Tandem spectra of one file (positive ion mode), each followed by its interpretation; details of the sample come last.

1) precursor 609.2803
- 577.2751[23]
- 448.1994[100]
- 436.2059[12]
- 397.2329[99] C20H33N2O6+
- 368.1621[10]
- 365.2195[14]
- 236.1684[7]
- 195.0904[16] C13H11N2+
Call: Tentatively Reserpine, COC(=O)C1C2CC3c4[nH]c5cc(OC)ccc5c4CCN3CC2CC(OC(=O)c2cc(OC)c(OC)c(OC)c2)C1OC (C33H40N2O9, [M+H]+). A better scan would help confirm this. Estimated probability 0.51. Elutes at 22.3 min. Collision energy 35.
Structure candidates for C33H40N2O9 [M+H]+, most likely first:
Reserpine, COC(=O)C1C2CC3c4[nH]c5cc(OC)ccc5c4CCN3CC2CC(OC(=O)c2cc(OC)c(OC)c(OC)c2)C1OC, p=0.51
Methoserpidine, COC(=O)C1C2CC3c4[nH]c5ccc(OC)cc5c4CCN3CC2CC(OC(=O)c2cc(OC)c(OC)c(OC)c2)C1OC, p=0.09
not listed, p=0.40

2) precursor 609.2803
- 577.2431[24]
- 448.1848[95]
- 436.1639[13]
- 397.2526[100]
- 368.1680[11]
- 365.1965[12] C20H29O6+
- 236.2193[7]
- 195.1321[15] C7H19N2O4+
Call: Tentatively Reserpine, COC(=O)C1C2CC3c4[nH]c5cc(OC)ccc5c4CCN3CC2CC(OC(=O)c2cc(OC)c(OC)c(OC)c2)C1OC (C33H40N2O9, [M+H]+). A better scan would help confirm this. Estimated probability 0.51. Elutes at 22.3 min. Collision energy 35.
Structure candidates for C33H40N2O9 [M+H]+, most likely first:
Reserpine, COC(=O)C1C2CC3c4[nH]c5cc(OC)ccc5c4CCN3CC2CC(OC(=O)c2cc(OC)c(OC)c(OC)c2)C1OC, p=0.51
Methoserpidine, COC(=O)C1C2CC3c4[nH]c5ccc(OC)cc5c4CCN3CC2CC(OC(=O)c2cc(OC)c(OC)c(OC)c2)C1OC, p=0.19
COC(=O)C1=C(OC)C(OC(=O)c2cc(OC)c(OC)c(OC)c2)CC2CN3CCC4c5ccc(OC)cc5NC4C3CC12, p=0.03
COC(=O)C1C2CC3c4[nH]c5cc(CO)ccc5c4CCN3CC2CC(OC(=O)c2cc(OC)c(OC)c(OC)c2)C1OC, p=0.03
not listed, p=0.24

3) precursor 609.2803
- 578.3497[6]
- 577.2706[22]
- 449.2299[22]
- 448.1849[96]
- 436.1853[12]
- 398.2211[23]
- 397.2045[100]
- 395.2495[11] C28H31N2+
- 368.1762[10]
- 366.3116[6]
- 365.1626[14]
- 236.1627[8] C14H22NO2+
- 195.1150[16] C15H15+
Call: Tentatively Reserpine, COC(=O)C1C2CC3c4[nH]c5cc(OC)ccc5c4CCN3CC2CC(OC(=O)c2cc(OC)c(OC)c(OC)c2)C1OC (C33H40N2O9, [M+H]+). Estimated probability 0.56. Elutes at 22.4 min. Collision energy 35.
Structure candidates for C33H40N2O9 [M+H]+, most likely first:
Reserpine, COC(=O)C1C2CC3c4[nH]c5cc(OC)ccc5c4CCN3CC2CC(OC(=O)c2cc(OC)c(OC)c(OC)c2)C1OC, p=0.56
not listed, p=0.44

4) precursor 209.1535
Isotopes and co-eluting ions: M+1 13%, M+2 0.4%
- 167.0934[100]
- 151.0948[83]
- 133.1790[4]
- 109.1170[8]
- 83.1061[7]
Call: Ion formula probably C13H21O2+. The call may need more than this one scan. Some main peaks are unassigned, so the spectrum may be mixed. Elutes at 22.4 min. Collision energy 35.

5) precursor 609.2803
- 578.3375[8]
- 577.2833[24]
- 449.1843[20]
- 448.2236[99]
- 436.1819[11]
- 398.2925[22]
- 397.2050[100]
- 395.2156[8]
- 368.1503[11] C21H22NO5+
- 366.2043[4] C23H28NO3+
- 365.2217[13] C23H29N2O2+
- 236.1601[10]
- 195.0542[18] C12H7N2O+
Call: Tentatively Reserpine, COC(=O)C1C2CC3c4[nH]c5cc(OC)ccc5c4CCN3CC2CC(OC(=O)c2cc(OC)c(OC)c(OC)c2)C1OC (C33H40N2O9, [M+H]+). Estimated probability 0.56. Elutes at 22.4 min. Collision energy 35.
Structure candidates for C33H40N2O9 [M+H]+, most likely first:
Reserpine, COC(=O)C1C2CC3c4[nH]c5cc(OC)ccc5c4CCN3CC2CC(OC(=O)c2cc(OC)c(OC)c(OC)c2)C1OC, p=0.56
Methoserpidine, COC(=O)C1C2CC3c4[nH]c5ccc(OC)cc5c4CCN3CC2CC(OC(=O)c2cc(OC)c(OC)c(OC)c2)C1OC, p=0.07
not listed, p=0.37

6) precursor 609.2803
- 578.2960[8]
- 577.2740[22]
- 449.2265[20]
- 448.2011[97]
- 436.1642[13]
- 398.2479[23] C28H32NO+
- 397.2383[100] C25H33O4+
- 395.2404[9]
- 368.2100[10]
- 366.3117[5]
- 365.1860[13] C22H25N2O3+
- 236.1418[9] C17H18N+
- 195.0923[18] C13H11N2+
Call: Tentatively Reserpine, COC(=O)C1C2CC3c4[nH]c5cc(OC)ccc5c4CCN3CC2CC(OC(=O)c2cc(OC)c(OC)c(OC)c2)C1OC (C33H40N2O9, [M+H]+). Estimated probability 0.58. Elutes at 22.4 min. Collision energy 35.
Structure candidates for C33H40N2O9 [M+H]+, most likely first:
Reserpine, COC(=O)C1C2CC3c4[nH]c5cc(OC)ccc5c4CCN3CC2CC(OC(=O)c2cc(OC)c(OC)c(OC)c2)C1OC, p=0.58
Methoserpidine, COC(=O)C1C2CC3c4[nH]c5ccc(OC)cc5c4CCN3CC2CC(OC(=O)c2cc(OC)c(OC)c(OC)c2)C1OC, p=0.27
not listed, p=0.15

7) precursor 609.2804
- 578.2502[8]
- 577.2841[21]
- 449.2460[21]
- 448.2062[99]
- 436.1201[14]
- 398.2693[23] C25H36NO3+
- 397.1824[100]
- 395.2415[9]
- 368.1714[12] C18H26NO7+
- 366.2751[5]
- 365.1829[15]
- 236.1495[9] C10H22NO5+
- 195.0757[18] C9H11N2O3+
- 174.1739[4]
Call: Likely Reserpine, COC(=O)C1C2CC3c4[nH]c5cc(OC)ccc5c4CCN3CC2CC(OC(=O)c2cc(OC)c(OC)c(OC)c2)C1OC or a close isomer (C33H40N2O9, [M+H]+). A better scan would help confirm this. Estimated probability 0.78. Elutes at 22.5 min. Collision energy 35.
Structure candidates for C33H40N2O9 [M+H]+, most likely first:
Reserpine, COC(=O)C1C2CC3c4[nH]c5cc(OC)ccc5c4CCN3CC2CC(OC(=O)c2cc(OC)c(OC)c(OC)c2)C1OC, p=0.45
Methoserpidine, COC(=O)C1C2CC3c4[nH]c5ccc(OC)cc5c4CCN3CC2CC(OC(=O)c2cc(OC)c(OC)c(OC)c2)C1OC, p=0.19
COC(=O)C1=C(OC)C(OC(=O)c2cc(OC)c(OC)c(OC)c2)CC2CN3CCC4c5ccc(OC)cc5NC4C3CC12, p=0.03
COC(=O)C1C2CC3c4[nH]c5cc(CO)ccc5c4CCN3CC2CC(OC(=O)c2cc(OC)c(OC)c(OC)c2)C1OC, p=0.03
not listed, p=0.30

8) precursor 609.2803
- 578.2690[8]
- 577.2346[24]
- 449.1979[19] C27H29O6+
- 448.2291[96]
- 436.1044[13] C23H18NO8+
- 398.2506[23]
- 397.2046[100]
- 395.2073[10] C21H31O7+
- 368.1660[12] C25H22NO2+
- 365.1808[15] C16H29O9+
- 236.1399[9]
- 195.0824[20]
Call: Tentatively Reserpine, COC(=O)C1C2CC3c4[nH]c5cc(OC)ccc5c4CCN3CC2CC(OC(=O)c2cc(OC)c(OC)c(OC)c2)C1OC (C33H40N2O9, [M+H]+). Estimated probability 0.56. Elutes at 22.5 min. Collision energy 35.
Structure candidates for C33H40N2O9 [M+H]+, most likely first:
Reserpine, COC(=O)C1C2CC3c4[nH]c5cc(OC)ccc5c4CCN3CC2CC(OC(=O)c2cc(OC)c(OC)c(OC)c2)C1OC, p=0.56
Methoserpidine, COC(=O)C1C2CC3c4[nH]c5ccc(OC)cc5c4CCN3CC2CC(OC(=O)c2cc(OC)c(OC)c(OC)c2)C1OC, p=0.15
not listed, p=0.29

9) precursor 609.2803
- 578.2791[7]
- 577.3351[22]
- 449.1942[21]
- 448.2089[93]
- 436.1588[12] C21H26NO9+
- 398.2951[20]
- 397.1951[100]
- 395.2844[9]
- 368.2308[11]
- 366.2516[4]
- 365.1731[13]
- 236.1156[9]
- 195.1031[19] C11H15O3+
Call: Tentatively Reserpine, COC(=O)C1C2CC3c4[nH]c5cc(OC)ccc5c4CCN3CC2CC(OC(=O)c2cc(OC)c(OC)c(OC)c2)C1OC (C33H40N2O9, [M+H]+). A better scan would help confirm this. Estimated probability 0.52. Elutes at 22.5 min. Collision energy 35.
Structure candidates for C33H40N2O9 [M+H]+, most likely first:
Reserpine, COC(=O)C1C2CC3c4[nH]c5cc(OC)ccc5c4CCN3CC2CC(OC(=O)c2cc(OC)c(OC)c(OC)c2)C1OC, p=0.52
Methoserpidine, COC(=O)C1C2CC3c4[nH]c5ccc(OC)cc5c4CCN3CC2CC(OC(=O)c2cc(OC)c(OC)c(OC)c2)C1OC, p=0.10
not listed, p=0.38

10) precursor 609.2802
- 577.2698[27]
- 448.2043[95]
- 436.1438[11]
- 397.2181[100]
- 368.1715[12] C18H26NO7+
- 365.2057[14] C19H29N2O5+
- 236.2507[8]
- 195.0531[16]
Call: Ion formula probably C33H41N2O9+. Estimated probability 0.65. Elutes at 22.5 min. Collision energy 35.

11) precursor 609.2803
- 577.2768[23]
- 448.2250[98] C31H30NO2+
- 436.1182[11]
- 397.1921[100]
- 368.2406[11]
- 365.1913[14]
- 236.1843[8] C11H26NO4+
- 195.1901[14]
Call: Tentatively Reserpine, COC(=O)C1C2CC3c4[nH]c5cc(OC)ccc5c4CCN3CC2CC(OC(=O)c2cc(OC)c(OC)c(OC)c2)C1OC (C33H40N2O9, [M+H]+). A better scan would help confirm this. Estimated probability 0.52. Elutes at 22.7 min. Collision energy 35.
Structure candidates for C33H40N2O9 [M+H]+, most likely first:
Reserpine, COC(=O)C1C2CC3c4[nH]c5cc(OC)ccc5c4CCN3CC2CC(OC(=O)c2cc(OC)c(OC)c(OC)c2)C1OC, p=0.52
Methoserpidine, COC(=O)C1C2CC3c4[nH]c5ccc(OC)cc5c4CCN3CC2CC(OC(=O)c2cc(OC)c(OC)c(OC)c2)C1OC, p=0.19
not listed, p=0.29

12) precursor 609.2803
- 577.2545[24] C32H37N2O8+ (loss of CH4O)
- 448.1858[95]
- 436.1306[12]
- 397.2217[100]
- 368.1913[12] C15H30NO9+
- 365.2078[12]
- 236.1982[8]
- 195.1236[17] C8H19O5+
Call: Likely Reserpine, COC(=O)C1C2CC3c4[nH]c5cc(OC)ccc5c4CCN3CC2CC(OC(=O)c2cc(OC)c(OC)c(OC)c2)C1OC or a close isomer (C33H40N2O9, [M+H]+). A better scan would help confirm this. Estimated probability 0.79. Elutes at 22.7 min. Collision energy 35.
Structure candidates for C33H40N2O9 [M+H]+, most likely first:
Reserpine, COC(=O)C1C2CC3c4[nH]c5cc(OC)ccc5c4CCN3CC2CC(OC(=O)c2cc(OC)c(OC)c(OC)c2)C1OC, p=0.13
Methoserpidine, COC(=O)C1C2CC3c4[nH]c5ccc(OC)cc5c4CCN3CC2CC(OC(=O)c2cc(OC)c(OC)c(OC)c2)C1OC, p=0.07
not listed, p=0.80

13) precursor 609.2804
- 578.2637[8]
- 577.2530[24] C32H37N2O8+ (loss of CH4O)
- 449.1874[22] C22H29N2O8+
- 448.2390[100]
- 436.1823[10]
- 398.2440[22]
- 397.2194[100]
- 395.2505[10]
- 368.1483[13] C21H22NO5+
- 366.3077[4]
- 365.2878[14]
- 236.1227[9]
- 195.0762[18] C9H11N2O3+
Call: Tentatively Reserpine, COC(=O)C1C2CC3c4[nH]c5cc(OC)ccc5c4CCN3CC2CC(OC(=O)c2cc(OC)c(OC)c(OC)c2)C1OC (C33H40N2O9, [M+H]+). Estimated probability 0.56. Elutes at 22.7 min. Collision energy 35.
Structure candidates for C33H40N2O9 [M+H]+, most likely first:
Reserpine, COC(=O)C1C2CC3c4[nH]c5cc(OC)ccc5c4CCN3CC2CC(OC(=O)c2cc(OC)c(OC)c(OC)c2)C1OC, p=0.56
Methoserpidine, COC(=O)C1C2CC3c4[nH]c5ccc(OC)cc5c4CCN3CC2CC(OC(=O)c2cc(OC)c(OC)c(OC)c2)C1OC, p=0.24
not listed, p=0.20

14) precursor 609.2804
- 578.3038[8]
- 577.3134[23]
- 449.3560[19]
- 448.2332[93] C24H34NO7+
- 436.1793[11] C25H26NO6+
- 398.2756[20]
- 397.2104[100] C23H29N2O4+
- 395.2486[9] C28H31N2+
- 368.1941[11]
- 366.2963[4]
- 365.2312[13]
- 236.1504[7] C10H22NO5+
- 195.0377[17]
Call: Tentatively Reserpine, COC(=O)C1C2CC3c4[nH]c5cc(OC)ccc5c4CCN3CC2CC(OC(=O)c2cc(OC)c(OC)c(OC)c2)C1OC (C33H40N2O9, [M+H]+). Estimated probability 0.56. Elutes at 22.8 min. Collision energy 35.
Structure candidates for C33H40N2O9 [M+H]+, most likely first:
Reserpine, COC(=O)C1C2CC3c4[nH]c5cc(OC)ccc5c4CCN3CC2CC(OC(=O)c2cc(OC)c(OC)c(OC)c2)C1OC, p=0.56
Methoserpidine, COC(=O)C1C2CC3c4[nH]c5ccc(OC)cc5c4CCN3CC2CC(OC(=O)c2cc(OC)c(OC)c(OC)c2)C1OC, p=0.06
not listed, p=0.38

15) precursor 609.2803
- 577.2998[27]
- 448.1607[97] C22H26NO9+
- 436.1701[16]
- 397.2143[100]
- 368.1821[11]
- 365.1564[14]
- 236.1407[8]
- 195.0524[14]
Call: [M+H]+ of C33H40N2O9; a weak lead is Reserpine, COC(=O)C1C2CC3c4[nH]c5cc(OC)ccc5c4CCN3CC2CC(OC(=O)c2cc(OC)c(OC)c(OC)c2)C1OC or something close to it. Class: Corynanthean-type alkaloids. Estimated probability 0.52. Elutes at 22.8 min. Collision energy 35.
Structure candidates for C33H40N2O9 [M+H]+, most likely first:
Reserpine, COC(=O)C1C2CC3c4[nH]c5cc(OC)ccc5c4CCN3CC2CC(OC(=O)c2cc(OC)c(OC)c(OC)c2)C1OC, p=0.32
Methoserpidine, COC(=O)C1C2CC3c4[nH]c5ccc(OC)cc5c4CCN3CC2CC(OC(=O)c2cc(OC)c(OC)c(OC)c2)C1OC, p=0.09
not listed, p=0.59

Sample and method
Source given for the study: Cucurbita maxima
MS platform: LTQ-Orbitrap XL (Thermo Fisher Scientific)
Sample metadata: organism: Cucurbita maxima; treatment: raw; tissue: fruit; isolate: KDRI2022_SE67_CM0001
Dataset: LC-MS analysis of boiled squash
Repository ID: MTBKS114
